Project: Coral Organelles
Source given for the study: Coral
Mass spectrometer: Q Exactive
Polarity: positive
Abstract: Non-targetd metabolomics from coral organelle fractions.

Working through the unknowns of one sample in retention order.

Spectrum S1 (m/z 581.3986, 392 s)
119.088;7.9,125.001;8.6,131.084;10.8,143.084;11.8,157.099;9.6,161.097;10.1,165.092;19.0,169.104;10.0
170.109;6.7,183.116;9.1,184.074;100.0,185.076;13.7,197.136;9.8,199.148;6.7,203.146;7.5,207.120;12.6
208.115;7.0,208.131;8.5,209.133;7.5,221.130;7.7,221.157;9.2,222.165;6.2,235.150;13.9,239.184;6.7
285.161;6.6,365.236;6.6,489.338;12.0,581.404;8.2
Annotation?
Unknown.

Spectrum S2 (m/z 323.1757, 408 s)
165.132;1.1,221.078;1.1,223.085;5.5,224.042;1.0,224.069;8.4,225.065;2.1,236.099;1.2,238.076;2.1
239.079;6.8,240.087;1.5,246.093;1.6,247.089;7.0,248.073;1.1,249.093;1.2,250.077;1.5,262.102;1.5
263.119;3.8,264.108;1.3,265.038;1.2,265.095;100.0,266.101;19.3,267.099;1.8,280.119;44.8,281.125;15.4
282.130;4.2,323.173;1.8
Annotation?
Composition C20H23N2O2+; not identified further. A better scan would help confirm this.

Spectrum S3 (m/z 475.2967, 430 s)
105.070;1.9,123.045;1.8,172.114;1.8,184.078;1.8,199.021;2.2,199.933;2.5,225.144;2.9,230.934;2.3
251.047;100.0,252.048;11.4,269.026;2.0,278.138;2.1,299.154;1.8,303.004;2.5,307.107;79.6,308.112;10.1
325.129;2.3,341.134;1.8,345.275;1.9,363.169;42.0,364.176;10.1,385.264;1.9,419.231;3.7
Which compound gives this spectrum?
Composition C28H44O4P+; not identified further. A better scan would help confirm this.

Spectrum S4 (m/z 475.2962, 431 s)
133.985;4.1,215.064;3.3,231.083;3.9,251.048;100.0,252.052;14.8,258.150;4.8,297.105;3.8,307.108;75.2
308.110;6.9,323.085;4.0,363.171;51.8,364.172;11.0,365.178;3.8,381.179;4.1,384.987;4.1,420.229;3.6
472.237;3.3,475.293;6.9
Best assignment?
Ion C28H44O4P+, likely [M+H]+ of C28H43O4P; structure open.

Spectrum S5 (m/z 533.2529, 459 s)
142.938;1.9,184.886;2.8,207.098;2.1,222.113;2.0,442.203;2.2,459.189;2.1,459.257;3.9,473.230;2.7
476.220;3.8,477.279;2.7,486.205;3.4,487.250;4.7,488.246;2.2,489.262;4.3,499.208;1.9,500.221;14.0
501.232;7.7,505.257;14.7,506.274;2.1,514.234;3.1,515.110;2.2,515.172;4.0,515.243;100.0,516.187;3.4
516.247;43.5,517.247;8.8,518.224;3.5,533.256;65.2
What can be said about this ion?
Best ion formula, uncertain: C33H33N4O3+.
Peaks:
- 533.256: precursor
- 515.243: C33H31N4O2+
- 500.221: C32H28N4O2+•
- 487.250: C32H31N4O+

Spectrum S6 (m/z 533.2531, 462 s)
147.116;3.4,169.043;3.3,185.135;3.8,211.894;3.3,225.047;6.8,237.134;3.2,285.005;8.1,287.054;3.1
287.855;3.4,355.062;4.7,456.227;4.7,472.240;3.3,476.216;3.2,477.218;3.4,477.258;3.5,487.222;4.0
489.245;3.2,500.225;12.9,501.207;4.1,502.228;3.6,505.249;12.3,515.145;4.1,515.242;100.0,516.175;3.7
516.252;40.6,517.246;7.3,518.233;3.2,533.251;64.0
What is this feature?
Precursor loses H2O to 515.242. Formula candidates: C24H41N2O9S+ 0.44.

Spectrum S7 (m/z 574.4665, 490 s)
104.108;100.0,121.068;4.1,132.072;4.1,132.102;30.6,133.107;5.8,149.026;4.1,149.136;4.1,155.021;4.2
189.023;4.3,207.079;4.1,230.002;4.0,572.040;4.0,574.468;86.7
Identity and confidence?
Ion C32H64NO7+, likely [M+H]+ of C32H63NO7; structure open. A better scan would help confirm this.
Peaks:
- 574.468: precursor
- 132.102: C6H14NO2+
- 104.108: C5H14NO+
Possible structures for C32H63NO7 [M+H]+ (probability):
- CCCCCCCCCCCCCCCCCCCCCC(=O)OCC(O)COC(OCC[N+](C)(C)C)C(=O)[O-] (0.38)
- none of these (0.62)

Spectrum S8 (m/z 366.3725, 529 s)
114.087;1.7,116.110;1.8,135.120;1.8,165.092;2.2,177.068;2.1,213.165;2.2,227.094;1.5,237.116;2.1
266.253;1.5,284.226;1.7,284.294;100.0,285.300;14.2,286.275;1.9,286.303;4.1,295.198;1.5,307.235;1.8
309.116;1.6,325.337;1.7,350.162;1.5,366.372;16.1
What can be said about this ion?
Composition C24H48NO+; not identified further. A better scan would help confirm this.

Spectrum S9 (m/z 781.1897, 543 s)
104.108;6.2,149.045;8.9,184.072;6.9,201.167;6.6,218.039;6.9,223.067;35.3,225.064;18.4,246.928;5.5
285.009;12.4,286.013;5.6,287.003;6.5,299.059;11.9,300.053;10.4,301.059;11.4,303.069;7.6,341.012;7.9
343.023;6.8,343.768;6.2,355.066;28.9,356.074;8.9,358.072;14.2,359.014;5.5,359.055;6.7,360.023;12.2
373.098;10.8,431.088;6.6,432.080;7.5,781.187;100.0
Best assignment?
Likely siloxane background ion. A better scan would help confirm this.

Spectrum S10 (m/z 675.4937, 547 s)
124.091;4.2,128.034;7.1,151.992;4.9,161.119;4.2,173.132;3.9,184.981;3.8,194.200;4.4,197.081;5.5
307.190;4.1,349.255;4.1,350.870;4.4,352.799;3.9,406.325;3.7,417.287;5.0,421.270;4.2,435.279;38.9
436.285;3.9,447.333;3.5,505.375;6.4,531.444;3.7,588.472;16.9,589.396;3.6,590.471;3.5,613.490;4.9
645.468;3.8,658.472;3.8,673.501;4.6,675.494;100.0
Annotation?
Composition C37H68N2NaO7+; not identified further. A better scan would help confirm this.

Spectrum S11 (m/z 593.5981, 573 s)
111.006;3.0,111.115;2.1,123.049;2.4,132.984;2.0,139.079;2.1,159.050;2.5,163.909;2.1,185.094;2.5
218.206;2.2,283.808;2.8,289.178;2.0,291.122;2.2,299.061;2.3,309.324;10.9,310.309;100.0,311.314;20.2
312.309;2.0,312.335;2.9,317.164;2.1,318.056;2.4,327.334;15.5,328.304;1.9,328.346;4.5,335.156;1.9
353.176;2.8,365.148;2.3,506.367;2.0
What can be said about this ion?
Best ion formula, uncertain: C38H77N2O2+. A better scan would help confirm this.

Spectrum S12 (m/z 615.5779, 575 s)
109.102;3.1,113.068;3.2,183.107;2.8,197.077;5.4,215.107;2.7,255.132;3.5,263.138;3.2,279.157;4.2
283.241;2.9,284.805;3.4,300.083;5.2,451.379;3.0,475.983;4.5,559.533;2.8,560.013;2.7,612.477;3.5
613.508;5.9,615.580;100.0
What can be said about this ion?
Best ion formula, uncertain: C38H76N2NaO2+. Another ion of the same compound would help confirm this.

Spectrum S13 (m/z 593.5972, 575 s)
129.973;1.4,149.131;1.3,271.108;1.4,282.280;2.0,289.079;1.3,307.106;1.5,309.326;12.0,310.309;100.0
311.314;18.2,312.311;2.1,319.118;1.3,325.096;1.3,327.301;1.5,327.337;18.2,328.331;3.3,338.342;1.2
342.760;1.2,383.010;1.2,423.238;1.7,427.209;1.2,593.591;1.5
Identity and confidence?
Best ion formula, uncertain: C38H77N2O2+. A better scan would help confirm this.

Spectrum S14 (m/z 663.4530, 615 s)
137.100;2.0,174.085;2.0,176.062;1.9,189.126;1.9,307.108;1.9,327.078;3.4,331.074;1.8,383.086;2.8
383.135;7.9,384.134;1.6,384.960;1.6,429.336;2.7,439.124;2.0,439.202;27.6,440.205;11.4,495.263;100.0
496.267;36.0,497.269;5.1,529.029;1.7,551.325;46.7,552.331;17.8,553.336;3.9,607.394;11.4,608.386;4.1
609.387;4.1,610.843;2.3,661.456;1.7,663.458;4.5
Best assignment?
Best ion formula, uncertain: C42H64O4P+. A better scan would help confirm this.

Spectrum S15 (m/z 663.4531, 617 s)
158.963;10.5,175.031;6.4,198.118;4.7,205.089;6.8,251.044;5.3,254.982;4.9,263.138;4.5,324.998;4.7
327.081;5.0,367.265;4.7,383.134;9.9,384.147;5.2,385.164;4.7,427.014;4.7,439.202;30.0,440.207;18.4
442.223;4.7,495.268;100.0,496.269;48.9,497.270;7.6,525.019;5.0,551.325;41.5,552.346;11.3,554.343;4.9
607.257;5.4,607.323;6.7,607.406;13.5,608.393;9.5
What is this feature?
Likely Tris(2,4-di-tert-butylphenyl)phosphate, CC(C)(C)c1ccc(OP(=O)(Oc2ccc(C(C)(C)C)cc2C(C)(C)C)Oc2ccc(C(C)(C)C)cc2C(C)(C)C)c(C(C)(C)C)c1 or a close isomer (C42H63O4P, [M+H]+).

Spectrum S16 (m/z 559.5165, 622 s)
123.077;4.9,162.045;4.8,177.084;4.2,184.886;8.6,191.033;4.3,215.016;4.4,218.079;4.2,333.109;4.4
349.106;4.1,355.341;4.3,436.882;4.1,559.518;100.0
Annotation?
Composition C34H68N2NaO2+; not identified further. Another ion of the same compound would help confirm this.

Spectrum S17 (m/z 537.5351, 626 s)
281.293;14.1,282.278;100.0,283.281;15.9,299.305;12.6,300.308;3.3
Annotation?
Composition C34H69N2O2+; not identified further. A better scan would help confirm this.

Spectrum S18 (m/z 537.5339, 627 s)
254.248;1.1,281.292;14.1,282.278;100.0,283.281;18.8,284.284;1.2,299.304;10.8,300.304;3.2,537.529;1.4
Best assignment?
Composition C34H69N2O2+; not identified further.

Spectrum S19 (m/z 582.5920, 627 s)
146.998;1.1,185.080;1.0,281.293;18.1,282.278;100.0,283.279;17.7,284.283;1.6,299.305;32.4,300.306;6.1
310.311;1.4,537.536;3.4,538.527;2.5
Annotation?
Best ion formula, uncertain: C36H76N3O2+.
